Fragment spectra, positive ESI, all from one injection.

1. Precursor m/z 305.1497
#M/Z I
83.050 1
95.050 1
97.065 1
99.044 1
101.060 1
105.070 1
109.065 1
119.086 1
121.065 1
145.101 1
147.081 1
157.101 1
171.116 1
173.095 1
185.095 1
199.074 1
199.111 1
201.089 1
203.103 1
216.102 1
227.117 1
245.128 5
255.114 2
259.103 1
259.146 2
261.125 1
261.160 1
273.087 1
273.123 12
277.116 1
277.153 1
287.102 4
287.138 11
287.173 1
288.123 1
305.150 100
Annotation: Ion formula probably C16H21N2O4+. May be an in-source fragment. Elutes at 3.7 min.

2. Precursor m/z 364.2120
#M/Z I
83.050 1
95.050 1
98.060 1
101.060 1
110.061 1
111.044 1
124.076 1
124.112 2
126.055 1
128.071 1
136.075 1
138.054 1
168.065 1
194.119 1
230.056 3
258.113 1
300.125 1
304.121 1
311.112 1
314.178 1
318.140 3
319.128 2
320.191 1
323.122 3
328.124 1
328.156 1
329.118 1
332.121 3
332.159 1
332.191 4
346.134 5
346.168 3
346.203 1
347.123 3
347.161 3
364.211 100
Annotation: Ion formula probably C20H30NO5+. Elutes at 3.7 min.

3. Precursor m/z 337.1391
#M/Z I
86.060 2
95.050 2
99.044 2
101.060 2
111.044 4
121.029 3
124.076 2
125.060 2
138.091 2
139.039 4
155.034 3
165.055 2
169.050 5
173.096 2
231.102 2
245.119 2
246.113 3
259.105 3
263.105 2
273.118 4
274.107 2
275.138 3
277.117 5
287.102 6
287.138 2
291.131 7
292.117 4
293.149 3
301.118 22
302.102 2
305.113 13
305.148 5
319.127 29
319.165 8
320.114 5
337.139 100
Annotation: Composition C16H21N2O6+; not identified further. Elutes at 3.7 min.

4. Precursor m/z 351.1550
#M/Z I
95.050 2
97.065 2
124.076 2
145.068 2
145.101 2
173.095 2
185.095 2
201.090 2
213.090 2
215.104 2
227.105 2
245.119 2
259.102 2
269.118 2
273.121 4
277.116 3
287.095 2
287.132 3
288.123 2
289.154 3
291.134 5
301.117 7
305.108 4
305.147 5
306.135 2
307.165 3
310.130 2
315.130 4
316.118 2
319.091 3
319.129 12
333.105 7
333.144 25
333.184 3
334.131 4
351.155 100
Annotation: Ion formula probably C17H23N2O6+. Elutes at 3.6 min.

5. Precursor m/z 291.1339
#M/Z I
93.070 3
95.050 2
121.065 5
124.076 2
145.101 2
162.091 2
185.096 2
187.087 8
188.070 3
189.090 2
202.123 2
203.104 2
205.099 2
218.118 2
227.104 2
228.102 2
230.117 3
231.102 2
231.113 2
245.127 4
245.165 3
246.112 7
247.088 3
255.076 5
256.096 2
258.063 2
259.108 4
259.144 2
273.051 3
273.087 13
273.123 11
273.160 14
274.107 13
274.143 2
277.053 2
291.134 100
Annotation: Composition C15H19N2O4+; not identified further. Elutes at 3.8 min.

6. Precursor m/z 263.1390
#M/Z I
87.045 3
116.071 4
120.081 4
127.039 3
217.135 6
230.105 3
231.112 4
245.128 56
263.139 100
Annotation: Likely formula C14H18N2O3 ([M+H]+, ion C14H19N2O3+). Elutes at 3.7 min.
Assigned peaks: 87.045 = C4H7O2+ (C10H12N2O lost) | 116.071 = C5H10NO2+ (C9H9NO lost) | 120.081 = C8H10N+ (C6H9NO3 lost) | 127.039 = C6H7O3+ (C8H12N2 lost) | 217.135 = C13H17N2O+ (CH2O2 lost) | 245.128 = C14H17N2O2+ (H2O lost) | 263.139 = precursor

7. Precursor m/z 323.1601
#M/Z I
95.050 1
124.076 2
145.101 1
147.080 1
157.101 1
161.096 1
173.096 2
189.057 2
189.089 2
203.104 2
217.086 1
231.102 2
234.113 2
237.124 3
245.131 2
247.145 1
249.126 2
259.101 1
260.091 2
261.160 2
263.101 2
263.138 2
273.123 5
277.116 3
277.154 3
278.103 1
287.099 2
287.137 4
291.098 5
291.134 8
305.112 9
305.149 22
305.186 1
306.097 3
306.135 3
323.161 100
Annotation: Ion formula probably C16H23N2O5+. Elutes at 3.8 min.

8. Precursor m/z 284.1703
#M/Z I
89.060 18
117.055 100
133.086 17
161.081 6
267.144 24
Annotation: [M+NH4]+ of C11H22O7; best candidate, uncertain: COC(=O)COCCOCCOCCOCCO. Likely class: Carboxylic acids and derivatives. Elutes at 3.9 min.
Candidates for C11H22O7 [M+NH4]+, with the chance of each: COC(=O)COCCOCCOCCOCCO 0.69 | none of these 0.31
Assigned peaks: 89.060 = C4H9O2+ (C7H17NO5 lost) | 117.055 = C5H9O3+ (C6H17NO4 lost) | 133.086 = C6H13O3+ (C5H13NO4 lost) | 267.144 = C11H23O7+ (NH3 lost)

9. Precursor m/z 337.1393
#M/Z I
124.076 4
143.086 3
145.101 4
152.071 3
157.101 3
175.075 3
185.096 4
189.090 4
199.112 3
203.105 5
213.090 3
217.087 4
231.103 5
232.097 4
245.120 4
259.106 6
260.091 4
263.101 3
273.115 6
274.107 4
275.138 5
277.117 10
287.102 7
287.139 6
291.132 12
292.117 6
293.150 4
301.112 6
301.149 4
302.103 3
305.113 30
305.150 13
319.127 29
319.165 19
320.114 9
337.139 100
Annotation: Composition C16H21N2O6+; not identified further. Elutes at 3.9 min.

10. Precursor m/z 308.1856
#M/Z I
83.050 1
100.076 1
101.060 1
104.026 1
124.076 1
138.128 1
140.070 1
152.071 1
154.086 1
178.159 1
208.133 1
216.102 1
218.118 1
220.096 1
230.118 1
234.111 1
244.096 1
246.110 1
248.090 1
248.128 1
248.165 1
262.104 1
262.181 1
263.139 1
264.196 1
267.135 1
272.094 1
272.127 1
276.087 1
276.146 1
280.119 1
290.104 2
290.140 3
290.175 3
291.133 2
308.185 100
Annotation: Ion formula probably C17H26NO4+. The call may need more than this one scan. Elutes at 3.7 min.

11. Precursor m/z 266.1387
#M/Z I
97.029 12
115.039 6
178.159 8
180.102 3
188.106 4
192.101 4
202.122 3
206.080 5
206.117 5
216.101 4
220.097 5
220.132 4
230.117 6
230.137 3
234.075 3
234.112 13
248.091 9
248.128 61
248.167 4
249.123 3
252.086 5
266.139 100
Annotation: Composition C14H20NO4+; not identified further. Elutes at 3.7 min.

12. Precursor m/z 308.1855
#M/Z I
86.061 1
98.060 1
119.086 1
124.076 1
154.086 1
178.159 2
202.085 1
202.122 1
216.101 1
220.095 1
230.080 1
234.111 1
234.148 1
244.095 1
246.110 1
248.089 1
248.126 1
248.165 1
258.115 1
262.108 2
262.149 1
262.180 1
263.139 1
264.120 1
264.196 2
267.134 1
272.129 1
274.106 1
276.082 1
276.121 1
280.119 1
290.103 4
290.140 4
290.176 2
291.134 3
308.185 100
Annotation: Ion formula probably C17H26NO4+. The call may need more than this one scan. Elutes at 3.8 min.

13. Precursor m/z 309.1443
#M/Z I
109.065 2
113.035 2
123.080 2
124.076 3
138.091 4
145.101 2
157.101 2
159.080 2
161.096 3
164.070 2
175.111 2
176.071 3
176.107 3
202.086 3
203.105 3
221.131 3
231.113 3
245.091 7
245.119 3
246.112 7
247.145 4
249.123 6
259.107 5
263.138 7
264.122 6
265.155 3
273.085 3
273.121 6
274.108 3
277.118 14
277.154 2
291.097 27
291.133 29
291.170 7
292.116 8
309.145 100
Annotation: Composition C15H21N2O5+; not identified further. Elutes at 3.8 min.

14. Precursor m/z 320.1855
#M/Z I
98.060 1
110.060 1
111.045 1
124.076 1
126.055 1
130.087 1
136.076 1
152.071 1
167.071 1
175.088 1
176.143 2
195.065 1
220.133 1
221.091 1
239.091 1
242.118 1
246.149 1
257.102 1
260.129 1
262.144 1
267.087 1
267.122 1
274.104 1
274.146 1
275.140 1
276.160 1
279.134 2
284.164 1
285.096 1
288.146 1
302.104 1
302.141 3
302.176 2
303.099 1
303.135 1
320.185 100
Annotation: Ion formula probably C18H26NO4+. Elutes at 3.7 min.

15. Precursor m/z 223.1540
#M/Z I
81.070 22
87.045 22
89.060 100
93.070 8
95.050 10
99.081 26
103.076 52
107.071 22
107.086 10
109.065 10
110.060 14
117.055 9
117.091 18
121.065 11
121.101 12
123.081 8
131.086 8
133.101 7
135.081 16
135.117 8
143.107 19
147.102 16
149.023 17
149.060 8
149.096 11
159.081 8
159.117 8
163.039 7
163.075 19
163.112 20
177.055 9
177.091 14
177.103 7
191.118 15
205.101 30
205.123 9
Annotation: Low-mass fragments fit 147.102 C7H15O3+, 117.091 C6H13O2+, 110.060 C6H8NO+, 107.071 C4H11O3+, 103.076 C5H11O2+, 93.070 C7H9+, 89.060 C4H9O2+, 81.070 C6H9+. Often a marker: 89.060 (polyethylene glycol unit); isomers are possible. Elutes at 3.8 min.

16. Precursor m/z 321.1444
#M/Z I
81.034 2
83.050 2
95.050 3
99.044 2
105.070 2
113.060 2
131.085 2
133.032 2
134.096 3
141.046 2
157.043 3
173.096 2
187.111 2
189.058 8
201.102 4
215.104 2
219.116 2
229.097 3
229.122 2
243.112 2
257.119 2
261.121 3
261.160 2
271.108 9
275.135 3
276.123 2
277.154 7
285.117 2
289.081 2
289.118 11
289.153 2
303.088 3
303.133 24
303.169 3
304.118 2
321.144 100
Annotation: Ion formula probably C16H21N2O5+. Elutes at 3.8 min.
Assigned peaks: 81.034 = C5H5O+ | 83.050 = C5H7O+ | 95.050 = C6H7O+ | 99.044 = C5H7O2+ | 105.070 = C8H9+ | 113.060 = C6H9O2+ | 131.085 = C10H11+ (C6H10N2O5 lost) | 134.096 = C9H12N+ (C7H9NO5 lost) | 173.096 = C12H13O+ (C4H8N2O4 lost) | 187.111 = C13H15O+ (C3H6N2O4 lost) | 201.102 = C12H13N2O+ (C4H8O4 lost) | 229.122 = C15H17O2+ (CH4N2O3 lost) | 271.108 = C15H15N2O3+ (CH6O2 lost) | 276.123 = C15H18NO4+ (CH3NO lost) | 277.154 = C15H21N2O3+ (CO2 lost) | 289.118 = C15H17N2O4+ (CH4O lost) | 304.118 = C16H18NO5+ (NH3 lost) | 321.144 = precursor

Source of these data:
Study organism: Microbiota
Mass spectrometer: Q Exactive
Method: Q Exactive
Material: coral reef dissolved organic matter
Data set: 190325 TX CU18 MCSMAC MeOH H20 FA
Keywords: DOM, Coral Reef
